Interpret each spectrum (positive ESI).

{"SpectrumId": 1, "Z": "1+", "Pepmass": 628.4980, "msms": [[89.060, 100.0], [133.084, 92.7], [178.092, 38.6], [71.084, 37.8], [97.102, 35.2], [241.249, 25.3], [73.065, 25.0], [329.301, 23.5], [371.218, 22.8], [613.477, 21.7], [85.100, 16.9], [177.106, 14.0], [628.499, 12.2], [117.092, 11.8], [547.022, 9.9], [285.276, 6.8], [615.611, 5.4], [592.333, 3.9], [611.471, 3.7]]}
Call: C32H70NO10+; most likely C32H66O10 as [M+NH4]+. No structure assigned. Eluted at 267 s.

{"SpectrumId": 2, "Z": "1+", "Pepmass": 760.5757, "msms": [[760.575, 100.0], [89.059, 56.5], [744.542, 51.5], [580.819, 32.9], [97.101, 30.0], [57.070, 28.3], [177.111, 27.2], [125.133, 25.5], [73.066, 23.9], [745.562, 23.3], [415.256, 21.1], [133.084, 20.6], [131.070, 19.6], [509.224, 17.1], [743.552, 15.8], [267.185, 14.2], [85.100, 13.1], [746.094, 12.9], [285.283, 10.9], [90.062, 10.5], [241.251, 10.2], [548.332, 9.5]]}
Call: Ion formula probably C38H82NO13+. Eluted at 262 s.

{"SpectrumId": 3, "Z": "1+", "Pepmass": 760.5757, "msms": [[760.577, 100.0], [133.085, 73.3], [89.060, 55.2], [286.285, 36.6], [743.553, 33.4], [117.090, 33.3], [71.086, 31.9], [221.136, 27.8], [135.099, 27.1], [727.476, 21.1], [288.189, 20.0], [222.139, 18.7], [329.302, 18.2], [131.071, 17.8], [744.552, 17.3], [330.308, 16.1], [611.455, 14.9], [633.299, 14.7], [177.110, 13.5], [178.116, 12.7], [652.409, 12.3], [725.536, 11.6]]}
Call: C38H82NO13+; most likely C38H78O13 as [M+NH4]+. No structure assigned. Class: Organooxygen compounds. This scan alone may not settle the call. Eluted at 441 s.
Fragment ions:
760.577 = C38H82NO13+ precursor
743.553 = C38H79O13+ (loss of NH3)
288.189 = C22H24+•
133.085 = C6H13O3+
131.071 = C6H11O3+
117.090 = C6H13O2+
89.060 = C4H9O2+
71.086 = C5H11+
Chance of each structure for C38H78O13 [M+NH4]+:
CCCCCCCCCCCCCCOCCOCCOCCOCCOCCOCCOCCOCCOCCOCCOCCOCCO 38%
CCCCCCCCCCCCOCCOCCOCCOCCOCCOCCOCCOCCOCCOCCOCCOCCOCC 3%
something else 59%

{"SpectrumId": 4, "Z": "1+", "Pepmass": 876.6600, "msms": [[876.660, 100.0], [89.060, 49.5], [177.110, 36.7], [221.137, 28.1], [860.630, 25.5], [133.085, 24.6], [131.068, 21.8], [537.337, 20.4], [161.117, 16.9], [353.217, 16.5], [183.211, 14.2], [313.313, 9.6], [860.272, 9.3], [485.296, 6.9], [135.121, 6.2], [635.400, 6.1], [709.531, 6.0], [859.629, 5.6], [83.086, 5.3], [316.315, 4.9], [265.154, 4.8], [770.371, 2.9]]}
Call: By mass alone: 89.060 C4H9O2+, 83.086 C6H11+. Commonly read as 89.060 (polyethylene glycol unit), though other structures fit. Eluted at 443 s.

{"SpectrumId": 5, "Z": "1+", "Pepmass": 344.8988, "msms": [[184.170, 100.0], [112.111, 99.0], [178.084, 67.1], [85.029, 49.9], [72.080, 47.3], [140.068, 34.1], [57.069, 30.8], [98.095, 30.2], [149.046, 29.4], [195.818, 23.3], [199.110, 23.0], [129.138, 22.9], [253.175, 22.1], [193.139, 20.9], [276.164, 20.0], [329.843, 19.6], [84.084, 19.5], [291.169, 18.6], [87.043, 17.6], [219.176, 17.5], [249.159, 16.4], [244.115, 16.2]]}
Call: By mass alone: 129.138 C7H17N2+, 72.080 C4H10N+, 57.069 C4H9+. Eluted at 55 s.

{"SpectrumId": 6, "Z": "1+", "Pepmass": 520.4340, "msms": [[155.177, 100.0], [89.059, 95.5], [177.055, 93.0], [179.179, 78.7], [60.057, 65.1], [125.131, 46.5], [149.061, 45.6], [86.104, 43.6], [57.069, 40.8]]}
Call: By mass alone: 89.059 C4H9O2+, 57.069 C4H9+. Commonly read as 89.059 (polyethylene glycol unit), though other structures fit. Eluted at 668 s.

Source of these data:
Organism or sample type: Tunicata
Acquired on: 6545 Q-TOF LC/MS
Preparation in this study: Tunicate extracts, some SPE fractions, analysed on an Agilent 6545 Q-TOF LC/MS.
Material: tunicate
Method: Agilent 6545 Q-TOF LC/MS
Study: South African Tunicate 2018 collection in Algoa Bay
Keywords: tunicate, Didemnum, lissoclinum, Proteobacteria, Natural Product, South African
